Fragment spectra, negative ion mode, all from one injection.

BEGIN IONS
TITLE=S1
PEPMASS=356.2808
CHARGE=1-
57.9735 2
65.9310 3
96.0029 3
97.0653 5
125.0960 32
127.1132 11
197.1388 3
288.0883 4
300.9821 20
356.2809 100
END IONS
Not annotated. The spectrum may be mixed. Elutes at 451 s. Energy setting: 40.

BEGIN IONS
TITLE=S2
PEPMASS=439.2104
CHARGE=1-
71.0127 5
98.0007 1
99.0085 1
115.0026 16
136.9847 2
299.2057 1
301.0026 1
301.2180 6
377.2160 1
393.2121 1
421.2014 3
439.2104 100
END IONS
No confident match or formula. Elutes at 452 s. Energy setting: 40.

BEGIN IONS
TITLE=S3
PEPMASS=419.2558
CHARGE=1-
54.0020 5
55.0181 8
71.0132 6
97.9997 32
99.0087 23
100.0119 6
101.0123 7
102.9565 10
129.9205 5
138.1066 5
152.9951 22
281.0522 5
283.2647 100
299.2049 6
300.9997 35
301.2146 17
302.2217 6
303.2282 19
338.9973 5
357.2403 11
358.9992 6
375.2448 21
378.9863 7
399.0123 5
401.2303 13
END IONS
No confident match or formula. The spectrum may be mixed. Elutes at 452 s. Energy setting: 40.

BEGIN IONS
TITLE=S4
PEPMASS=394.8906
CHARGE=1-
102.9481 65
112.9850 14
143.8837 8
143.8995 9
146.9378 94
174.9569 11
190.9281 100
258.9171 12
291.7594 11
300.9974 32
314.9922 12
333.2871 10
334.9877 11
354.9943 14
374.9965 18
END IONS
Reads as inorganic or metal-containing ion. Confidence 0.80. The spectrum may be mixed. Elutes at 452 s. Energy setting: 40.

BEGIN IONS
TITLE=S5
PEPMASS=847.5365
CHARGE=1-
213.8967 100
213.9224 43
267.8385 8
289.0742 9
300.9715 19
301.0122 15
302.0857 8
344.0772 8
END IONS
Ion formula probably C44H80O13P-. A better scan would help confirm this. Some main peaks are unassigned, so the spectrum may be mixed. Elutes at 453 s. Energy setting: 40.

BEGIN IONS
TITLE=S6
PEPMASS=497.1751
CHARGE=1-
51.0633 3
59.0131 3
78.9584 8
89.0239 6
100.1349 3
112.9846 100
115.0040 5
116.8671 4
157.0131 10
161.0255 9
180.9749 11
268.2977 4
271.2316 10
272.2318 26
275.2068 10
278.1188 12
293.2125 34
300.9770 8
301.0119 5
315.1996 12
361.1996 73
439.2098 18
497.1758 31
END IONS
No confident match or formula. Elutes at 453 s. Energy setting: 40.

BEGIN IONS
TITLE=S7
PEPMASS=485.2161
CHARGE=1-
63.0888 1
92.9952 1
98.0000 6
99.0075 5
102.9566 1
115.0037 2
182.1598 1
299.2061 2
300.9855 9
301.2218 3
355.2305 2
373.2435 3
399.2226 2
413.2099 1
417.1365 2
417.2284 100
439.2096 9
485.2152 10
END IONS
Ion formula probably C25H34NaO8-. This ion alone may not settle the call. Elutes at 453 s. Energy setting: 40.

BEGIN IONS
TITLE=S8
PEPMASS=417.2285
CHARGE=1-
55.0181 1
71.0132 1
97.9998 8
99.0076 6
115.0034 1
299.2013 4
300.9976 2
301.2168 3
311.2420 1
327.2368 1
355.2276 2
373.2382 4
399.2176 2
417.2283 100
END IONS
Unknown. Elutes at 454 s. Energy setting: 40.

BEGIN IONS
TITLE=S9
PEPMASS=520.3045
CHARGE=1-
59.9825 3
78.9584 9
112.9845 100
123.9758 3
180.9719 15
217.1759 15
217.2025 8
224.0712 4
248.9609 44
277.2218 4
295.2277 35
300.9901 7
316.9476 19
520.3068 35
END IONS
Ion formula probably C25H47NO8P-. This ion alone may not settle the call. Some main peaks are unassigned, so the spectrum may be mixed. The spectrum may be mixed. Elutes at 455 s. Energy setting: 40.

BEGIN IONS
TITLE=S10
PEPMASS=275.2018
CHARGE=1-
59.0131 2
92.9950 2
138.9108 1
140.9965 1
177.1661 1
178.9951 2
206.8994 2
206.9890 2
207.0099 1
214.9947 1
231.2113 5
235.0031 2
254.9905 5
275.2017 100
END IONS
Losses from the precursor: CO2 to 231.2113. Elutes at 455 s. Energy setting: 40.

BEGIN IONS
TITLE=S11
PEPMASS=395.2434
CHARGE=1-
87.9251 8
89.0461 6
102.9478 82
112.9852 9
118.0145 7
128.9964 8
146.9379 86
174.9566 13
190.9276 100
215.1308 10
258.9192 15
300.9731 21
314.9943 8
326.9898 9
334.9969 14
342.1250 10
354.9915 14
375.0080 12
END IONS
Ion formula probably C22H35O6-. This ion alone may not settle the call. Some main peaks are unassigned, so the spectrum may be mixed. The spectrum may be mixed. Elutes at 455 s. Energy setting: 40.

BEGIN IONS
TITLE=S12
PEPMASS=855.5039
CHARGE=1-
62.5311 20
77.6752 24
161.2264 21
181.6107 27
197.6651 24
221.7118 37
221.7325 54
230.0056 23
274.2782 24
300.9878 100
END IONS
Ion formula probably C45H76O13P-. A better scan would help confirm this. Some main peaks are unassigned, so the spectrum may be mixed. The spectrum may be mixed. Elutes at 455 s. Energy setting: 40.

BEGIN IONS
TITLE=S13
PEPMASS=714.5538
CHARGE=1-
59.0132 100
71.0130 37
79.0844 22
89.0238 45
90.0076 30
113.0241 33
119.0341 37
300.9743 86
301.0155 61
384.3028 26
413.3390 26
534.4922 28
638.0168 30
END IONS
Composition C40H76NO9-; not identified further. A better scan would help confirm this. Elutes at 456 s. Energy setting: 40.

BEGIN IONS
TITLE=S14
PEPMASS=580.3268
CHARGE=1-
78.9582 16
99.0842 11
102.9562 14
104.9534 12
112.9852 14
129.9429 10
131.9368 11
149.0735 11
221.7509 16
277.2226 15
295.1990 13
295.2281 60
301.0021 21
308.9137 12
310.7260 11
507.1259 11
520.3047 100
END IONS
Composition C27H51NO10P-; not identified further. A better scan would help confirm this. Elutes at 456 s. Energy setting: 40.

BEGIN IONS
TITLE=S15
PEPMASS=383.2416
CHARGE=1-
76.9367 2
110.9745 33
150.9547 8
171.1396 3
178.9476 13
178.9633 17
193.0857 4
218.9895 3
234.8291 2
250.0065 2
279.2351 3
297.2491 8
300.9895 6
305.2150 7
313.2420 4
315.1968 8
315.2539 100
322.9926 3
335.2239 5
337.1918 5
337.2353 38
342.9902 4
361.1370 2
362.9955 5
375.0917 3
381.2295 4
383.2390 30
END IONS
Ion formula probably C19H36NaO6-. This ion alone may not settle the call. Elutes at 458 s. Energy setting: 40.

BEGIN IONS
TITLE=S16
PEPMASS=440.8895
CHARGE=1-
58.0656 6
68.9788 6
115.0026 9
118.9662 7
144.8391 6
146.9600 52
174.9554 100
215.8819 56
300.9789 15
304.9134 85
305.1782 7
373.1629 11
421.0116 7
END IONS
No confident match or formula. The spectrum may be mixed. Elutes at 458 s. Energy setting: 40.

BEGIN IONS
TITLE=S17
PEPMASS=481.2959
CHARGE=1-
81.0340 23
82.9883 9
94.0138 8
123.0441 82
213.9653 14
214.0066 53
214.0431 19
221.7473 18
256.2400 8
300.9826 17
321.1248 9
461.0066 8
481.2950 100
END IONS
Unassigned. The spectrum may be mixed. Elutes at 458 s. Energy setting: 40.

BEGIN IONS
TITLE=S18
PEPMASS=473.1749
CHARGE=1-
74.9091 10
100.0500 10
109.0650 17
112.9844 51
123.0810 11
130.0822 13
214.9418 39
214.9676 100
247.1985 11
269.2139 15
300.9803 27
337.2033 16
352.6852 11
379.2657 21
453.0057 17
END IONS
Not annotated. The spectrum may be mixed. Elutes at 459 s. Energy setting: 40.

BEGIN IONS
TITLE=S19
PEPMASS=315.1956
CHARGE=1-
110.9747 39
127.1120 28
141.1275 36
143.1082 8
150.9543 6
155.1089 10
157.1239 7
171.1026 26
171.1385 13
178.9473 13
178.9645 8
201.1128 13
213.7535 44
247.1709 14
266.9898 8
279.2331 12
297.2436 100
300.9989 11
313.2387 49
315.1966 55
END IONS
Not annotated. The spectrum may be mixed. Elutes at 460 s. Energy setting: 40.

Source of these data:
Source: Triticum aestivum
MS platform: Thermo Q Exactive HF-X Orbitrap
Study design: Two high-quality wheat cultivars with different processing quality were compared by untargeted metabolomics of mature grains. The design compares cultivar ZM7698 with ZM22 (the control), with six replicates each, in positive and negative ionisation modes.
Strain: Zhoumai 22
Material: grain
Extract: 80% methanol
Method: negative polarity, C18
Sample: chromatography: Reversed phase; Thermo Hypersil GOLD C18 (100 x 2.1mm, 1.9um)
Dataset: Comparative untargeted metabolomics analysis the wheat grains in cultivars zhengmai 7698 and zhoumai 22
